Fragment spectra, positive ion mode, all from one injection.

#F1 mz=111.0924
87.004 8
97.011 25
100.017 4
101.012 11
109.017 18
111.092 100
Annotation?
Best ion formula, uncertain: C6H11N2+. A better scan would help confirm this. Retention time: 878 s.

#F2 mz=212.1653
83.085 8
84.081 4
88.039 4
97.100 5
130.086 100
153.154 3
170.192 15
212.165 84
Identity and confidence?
Best ion formula, uncertain: C12H22NO2+. A better scan would help confirm this. Retention time: 879 s.
Peak assignments: m/z 83.085 C6H11+; m/z 97.100 C7H13+; m/z 130.086 C6H12NO2+ (loss of C6H10); m/z 212.165 precursor
Chance of each structure for C12H21NO2 [M+H]+: 0.19 1-cyclohexylpiperidine-2-carboxylic acid, O=C(O)C1CCCCN1C1CCCCC1; 0.16 1-(cyclohexylamino)cyclopentane-1-carboxylic acid, O=C(O)C1(NC2CCCCC2)CCCC1; 0.04 cyclohexyl piperidine-2-carboxylate, O=C(OC1CCCCC1)C1CCCCN1; 0.61 something else

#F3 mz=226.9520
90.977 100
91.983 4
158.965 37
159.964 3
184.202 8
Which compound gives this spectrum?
Reads as salt cluster ion (C3HO4F3Na3+). Retention time: 880 s.

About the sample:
Source: Mus musculus
Acquired on: maXis
Sample metadata: health: autism spectrum disorder model
Dataset: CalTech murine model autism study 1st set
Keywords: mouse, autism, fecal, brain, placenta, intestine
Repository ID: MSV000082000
